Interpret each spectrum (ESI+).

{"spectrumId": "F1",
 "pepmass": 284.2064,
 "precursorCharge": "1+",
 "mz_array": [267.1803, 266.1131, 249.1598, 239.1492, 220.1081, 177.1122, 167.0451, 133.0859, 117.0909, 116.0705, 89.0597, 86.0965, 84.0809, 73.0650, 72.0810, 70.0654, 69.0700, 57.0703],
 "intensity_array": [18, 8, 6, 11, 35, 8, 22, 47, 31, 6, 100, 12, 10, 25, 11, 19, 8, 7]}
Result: Tentatively 3,6,9,12,15-Pentaoxaheptadecan-1-ol, CCOCCOCCOCCOCCOCCO (C12H26O6, [M+NH4]+). (p = 0.56). Retention time: 150 s.
Candidates for C12H26O6 [M+NH4]+, with the chance of each: 3,6,9,12,15-Pentaoxaheptadecan-1-ol, CCOCCOCCOCCOCCOCCO (0.56); none of these (0.44)
Peak assignments: 57.0703 C4H9+; 69.0700 C5H9+; 73.0650 C4H9O+; 89.0597 C4H9O2+; 117.0909 C6H13O2+; 239.1492 C10H23O6+ (loss of C2H7N); 267.1803 C12H27O6+ (loss of NH3)

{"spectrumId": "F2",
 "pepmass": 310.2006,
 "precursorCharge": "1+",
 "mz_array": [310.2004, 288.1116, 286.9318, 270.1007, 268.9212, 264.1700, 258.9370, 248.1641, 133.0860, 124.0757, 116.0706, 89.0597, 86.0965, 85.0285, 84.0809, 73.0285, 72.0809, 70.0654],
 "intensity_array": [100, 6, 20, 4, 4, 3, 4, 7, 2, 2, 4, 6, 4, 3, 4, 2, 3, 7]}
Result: Best ion formula, uncertain: C17H28NO4+. (p = 0.53). Retention time: 150 s.
Peak assignments: 70.0654 C4H8N+; 72.0809 C4H10N+; 73.0285 C3H5O2+; 84.0809 C5H10N+; 85.0285 C4H5O2+; 86.0965 C5H12N+; 116.0706 C5H10NO2+; 124.0757 C7H10NO+; 248.1641 C15H22NO2+ (loss of C2H6O2); 310.2004 C17H28NO4+ (precursor)

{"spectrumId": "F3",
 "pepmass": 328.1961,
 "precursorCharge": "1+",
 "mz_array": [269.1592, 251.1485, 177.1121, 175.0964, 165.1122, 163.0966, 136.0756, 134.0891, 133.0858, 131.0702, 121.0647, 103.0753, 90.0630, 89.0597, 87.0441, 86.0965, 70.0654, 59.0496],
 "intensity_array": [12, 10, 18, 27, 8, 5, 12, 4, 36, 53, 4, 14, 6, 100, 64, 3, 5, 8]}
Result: Tentatively O=COCCOCCOCCOCCOCCOCCO (C13H26O8, [M+NH4]+). This scan alone may not settle the call. (p = 0.68). Retention time: 151 s.
Candidates for C13H26O8 [M+NH4]+, with the chance of each: O=COCCOCCOCCOCCOCCOCCO (0.68); none of these (0.32)
Peak assignments: 59.0496 C3H7O+; 87.0441 C4H7O2+; 89.0597 C4H9O2+; 103.0753 C5H11O2+; 131.0702 C6H11O3+; 163.0966 C7H15O4+; 165.1122 C7H17O4+; 175.0964 C8H15O4+; 177.1121 C8H17O4+; 251.1485 C11H23O6+ (loss of C2H7NO2); 269.1592 C11H25O7+ (loss of C2H5NO)

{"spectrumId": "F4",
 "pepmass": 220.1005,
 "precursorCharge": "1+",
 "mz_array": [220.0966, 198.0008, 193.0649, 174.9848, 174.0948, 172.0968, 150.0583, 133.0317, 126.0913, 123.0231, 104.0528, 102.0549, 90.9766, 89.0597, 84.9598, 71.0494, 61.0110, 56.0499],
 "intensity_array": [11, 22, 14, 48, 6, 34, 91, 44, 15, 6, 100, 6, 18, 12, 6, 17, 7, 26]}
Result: Tentatively Met-C4:0, CCCC(=O)NC(CCSC)C(=O)O (C9H17NO3S, [M+H]+). (p = 0.54). Retention time: 151 s.
Candidates for C9H17NO3S [M+H]+, with the chance of each: Met-C4:0, CCCC(=O)NC(CCSC)C(=O)O (0.54); none of these (0.46)
Peak assignments: 56.0499 C3H6N+; 61.0110 C2H5S+; 71.0494 C4H7O+; 89.0597 C4H9O2+; 102.0549 C4H8NO2+; 104.0528 C4H10NS+; 126.0913 C7H12NO+ (loss of C2H6O2S); 133.0317 C5H9O2S+ (loss of C4H9NO); 150.0583 C5H12NO2S+ (loss of C4H6O); 172.0968 C8H14NO3+ (loss of CH4S); 174.0948 C8H16NOS+ (loss of CH2O2)

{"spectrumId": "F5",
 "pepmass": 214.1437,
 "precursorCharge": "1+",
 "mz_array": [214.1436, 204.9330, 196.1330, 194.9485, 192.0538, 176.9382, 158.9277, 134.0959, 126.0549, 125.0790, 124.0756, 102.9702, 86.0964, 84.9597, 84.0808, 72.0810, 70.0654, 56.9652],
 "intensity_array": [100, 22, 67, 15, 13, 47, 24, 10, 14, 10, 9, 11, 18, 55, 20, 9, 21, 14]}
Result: The ion is C11H20NO3+. Retention time: 152 s.

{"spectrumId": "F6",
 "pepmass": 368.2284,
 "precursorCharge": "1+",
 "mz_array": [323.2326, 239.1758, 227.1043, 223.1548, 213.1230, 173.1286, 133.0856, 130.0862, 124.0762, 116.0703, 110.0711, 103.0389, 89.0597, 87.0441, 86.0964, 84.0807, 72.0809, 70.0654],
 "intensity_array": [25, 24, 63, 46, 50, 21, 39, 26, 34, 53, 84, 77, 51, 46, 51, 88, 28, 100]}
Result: By mass alone: 130.0862 C6H12NO2+, 124.0762 C7H10NO+, 116.0703 C5H10NO2+, 110.0711 C5H8N3+, 103.0389 C4H7O3+, 89.0597 C4H9O2+, 87.0441 C4H7O2+, 86.0964 C5H12N+, 84.0807 C5H10N+, 72.0809 C4H10N+, 70.0654 C4H8N+. Possible markers: 110.0711 (histidine immonium), 89.0597 (polyethylene glycol unit), 86.0964 (leucine or isoleucine immonium). Candidate ion formulas, none certain: C17H30N5O4+, score 0.33. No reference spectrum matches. Retention time: 152 s.

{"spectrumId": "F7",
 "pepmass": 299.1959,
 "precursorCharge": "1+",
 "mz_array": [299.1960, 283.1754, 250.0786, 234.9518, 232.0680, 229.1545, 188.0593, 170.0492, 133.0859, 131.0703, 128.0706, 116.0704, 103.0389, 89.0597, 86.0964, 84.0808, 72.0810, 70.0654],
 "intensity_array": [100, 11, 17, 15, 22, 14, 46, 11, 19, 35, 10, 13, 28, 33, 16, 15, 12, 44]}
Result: By mass alone: 131.0703 C6H11O3+, 128.0706 C6H10NO2+, 116.0704 C5H10NO2+, 103.0389 C4H7O3+, 89.0597 C4H9O2+, 86.0964 C5H12N+, 84.0808 C5H10N+, 72.0810 C4H10N+, 70.0654 C4H8N+. Possible markers: 89.0597 (polyethylene glycol unit), 86.0964 (leucine or isoleucine immonium), 84.0808 (lysine or pipecolate immonium). Formula: undetermined. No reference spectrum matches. Retention time: 152 s.

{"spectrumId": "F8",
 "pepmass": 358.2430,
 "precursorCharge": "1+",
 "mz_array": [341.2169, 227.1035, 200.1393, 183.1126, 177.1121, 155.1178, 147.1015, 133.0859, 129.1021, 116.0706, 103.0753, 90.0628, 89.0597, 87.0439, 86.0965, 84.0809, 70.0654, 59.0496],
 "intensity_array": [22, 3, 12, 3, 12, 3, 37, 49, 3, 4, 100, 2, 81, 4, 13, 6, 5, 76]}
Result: Likely COCCOCCOCCOCCOCCOCCOCCO (C15H32O8, [M+NH4]+). (p = 0.78). Retention time: 154 s.
Candidates for C15H32O8 [M+NH4]+, with the chance of each: COCCOCCOCCOCCOCCOCCOCCO (0.78); none of these (0.22)
Peak assignments: 59.0496 C3H7O+; 89.0597 C4H9O2+; 103.0753 C5H11O2+ (piece *CCOCCOC); 147.1015 C7H15O3+ (piece *CCOCCOCCOC); 177.1121 C8H17O4+; 341.2169 C15H33O8+ (loss of NH3)

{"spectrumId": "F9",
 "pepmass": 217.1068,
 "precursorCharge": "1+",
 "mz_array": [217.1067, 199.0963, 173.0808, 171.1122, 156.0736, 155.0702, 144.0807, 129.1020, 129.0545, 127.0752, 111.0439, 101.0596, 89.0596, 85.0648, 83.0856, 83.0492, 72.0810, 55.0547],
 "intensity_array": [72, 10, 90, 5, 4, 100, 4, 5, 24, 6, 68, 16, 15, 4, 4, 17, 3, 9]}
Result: Tentatively Lactone G (AA-DEG), O=C1CCCCC(=O)OCCOCCO1 (C10H16O5, [M+H]+). (p = 0.62). Retention time: 155 s.
Candidates for C10H16O5 [M+H]+, with the chance of each: Lactone G (AA-DEG), O=C1CCCCC(=O)OCCOCCO1 (0.62); none of these (0.38)
Peak assignments: 55.0547 C4H7+; 83.0492 C5H7O+; 89.0596 C4H9O2+; 101.0596 C5H9O2+; 111.0439 C6H7O2+; 127.0752 C7H11O2+ (loss of C3H6O3); 129.0545 C6H9O3+ (loss of C4H8O2); 155.0702 C8H11O3+ (loss of C2H6O2); 173.0808 C8H13O4+ (loss of C2H4O); 199.0963 C10H15O4+ (loss of H2O); 217.1067 C10H17O5+ (precursor)

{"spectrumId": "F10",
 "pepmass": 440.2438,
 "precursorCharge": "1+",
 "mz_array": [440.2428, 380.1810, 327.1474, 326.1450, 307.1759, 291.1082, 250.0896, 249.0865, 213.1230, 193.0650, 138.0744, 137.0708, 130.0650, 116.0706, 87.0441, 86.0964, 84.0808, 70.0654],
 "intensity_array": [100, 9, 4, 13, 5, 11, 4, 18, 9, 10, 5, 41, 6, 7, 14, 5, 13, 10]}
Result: By mass alone: 137.0708 C7H9N2O+, 130.0650 C9H8N+, 116.0706 C5H10NO2+, 87.0441 C4H7O2+, 86.0964 C5H12N+, 84.0808 C5H10N+, 70.0654 C4H8N+. Possible markers: 84.0808 (lysine or pipecolate immonium), 70.0654 (proline immonium). Formula: undetermined. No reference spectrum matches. Retention time: 156 s.

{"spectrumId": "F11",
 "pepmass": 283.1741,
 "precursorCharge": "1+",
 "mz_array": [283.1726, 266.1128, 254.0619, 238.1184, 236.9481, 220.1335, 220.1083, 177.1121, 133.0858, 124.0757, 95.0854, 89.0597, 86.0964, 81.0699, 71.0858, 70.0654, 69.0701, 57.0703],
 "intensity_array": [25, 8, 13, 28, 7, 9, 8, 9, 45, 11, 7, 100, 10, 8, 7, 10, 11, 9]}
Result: By mass alone: 95.0854 C7H11+, 89.0597 C4H9O2+, 86.0964 C5H12N+, 81.0699 C6H9+, 71.0858 C5H11+, 70.0654 C4H8N+, 69.0701 C5H9+, 57.0703 C4H9+. Possible markers: 89.0597 (polyethylene glycol unit). Formula: undetermined. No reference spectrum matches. Retention time: 157 s.

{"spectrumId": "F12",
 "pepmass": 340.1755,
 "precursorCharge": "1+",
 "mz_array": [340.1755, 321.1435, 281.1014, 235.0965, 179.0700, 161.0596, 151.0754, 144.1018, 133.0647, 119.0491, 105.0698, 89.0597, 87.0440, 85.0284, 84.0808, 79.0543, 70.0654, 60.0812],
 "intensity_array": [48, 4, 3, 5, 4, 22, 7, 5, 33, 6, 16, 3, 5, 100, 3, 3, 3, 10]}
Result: Tentatively the lipid CAR 10:4;O2 (C17H25NO6, [M+H]+). (p = 0.53). Retention time: 157 s.
Peak assignments: 60.0812 C3H10N+; 85.0284 C4H5O2+; 87.0440 C4H7O2+; 105.0698 C8H9+; 119.0491 C8H7O+; 133.0647 C9H9O+; 144.1018 C7H14NO2+; 151.0754 C9H11O2+; 161.0596 C10H9O2+; 179.0700 C10H11O3+; 235.0965 C13H15O4+; 340.1755 C17H26NO6+ (precursor)

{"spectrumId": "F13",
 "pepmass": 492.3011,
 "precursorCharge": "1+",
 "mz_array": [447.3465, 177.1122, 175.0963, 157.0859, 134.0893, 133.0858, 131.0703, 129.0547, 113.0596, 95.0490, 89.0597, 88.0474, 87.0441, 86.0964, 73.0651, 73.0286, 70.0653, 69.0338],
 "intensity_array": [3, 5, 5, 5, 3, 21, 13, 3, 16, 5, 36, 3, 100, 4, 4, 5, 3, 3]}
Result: Tentatively OCCOCCOCCOCCOCCOOCCOCCOCCOCCOCCO or a related isomer (C20H42O12, [M+NH4]+). Likely class: Organooxygen compounds. (p = 0.52). Retention time: 158 s.
Candidates for C20H42O12 [M+NH4]+, with the chance of each: OCCOCCOCCOCCOCCOOCCOCCOCCOCCOCCO (0.20); none of these (0.80)
Peak assignments: 73.0286 C3H5O2+; 87.0441 C4H7O2+; 89.0597 C4H9O2+; 95.0490 C6H7O+; 113.0596 C6H9O2+; 131.0703 C6H11O3+; 157.0859 C8H13O3+; 175.0963 C8H15O4+; 177.1122 C8H17O4+

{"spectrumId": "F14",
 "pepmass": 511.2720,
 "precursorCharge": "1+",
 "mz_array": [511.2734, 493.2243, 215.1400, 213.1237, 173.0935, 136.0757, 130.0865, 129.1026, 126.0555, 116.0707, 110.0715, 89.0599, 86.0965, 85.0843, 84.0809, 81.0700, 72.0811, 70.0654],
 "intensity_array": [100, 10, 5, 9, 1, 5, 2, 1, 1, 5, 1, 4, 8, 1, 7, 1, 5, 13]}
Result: By mass alone: 136.0757 C8H10NO+, 130.0865 C6H12NO2+, 129.1026 C6H13N2O+, 126.0555 C6H8NO2+, 116.0707 C5H10NO2+, 89.0599 C4H9O2+, 86.0965 C5H12N+, 84.0809 C5H10N+, 81.0700 C6H9+, 72.0811 C4H10N+, 70.0654 C4H8N+. Possible markers: 136.0757 (tyrosine immonium), 89.0599 (polyethylene glycol unit), 86.0965 (leucine or isoleucine immonium). Formula: undetermined. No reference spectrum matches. Retention time: 158 s.

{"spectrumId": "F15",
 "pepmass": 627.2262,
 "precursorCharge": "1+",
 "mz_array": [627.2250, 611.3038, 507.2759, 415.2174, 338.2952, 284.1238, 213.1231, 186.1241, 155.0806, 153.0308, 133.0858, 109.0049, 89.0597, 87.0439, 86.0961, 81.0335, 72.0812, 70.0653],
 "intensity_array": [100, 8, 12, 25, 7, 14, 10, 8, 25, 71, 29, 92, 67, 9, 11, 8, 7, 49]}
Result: By mass alone: 89.0597 C4H9O2+, 87.0439 C4H7O2+, 86.0961 C5H12N+, 81.0335 C5H5O+, 72.0812 C4H10N+, 70.0653 C4H8N+. Possible markers: 89.0597 (polyethylene glycol unit), 70.0653 (proline immonium). Formula: undetermined. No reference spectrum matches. Retention time: 158 s.

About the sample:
Source: Homo sapiens
MS platform: Q Exactive
Study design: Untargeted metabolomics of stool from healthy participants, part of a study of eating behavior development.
Sample: extract: ethanol-water (9:1); clinical group: healthy; method: C18 RP-UHPLC, Q Exactive, positive mode; material: stool
Project: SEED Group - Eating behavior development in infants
Tags: Metabolomics
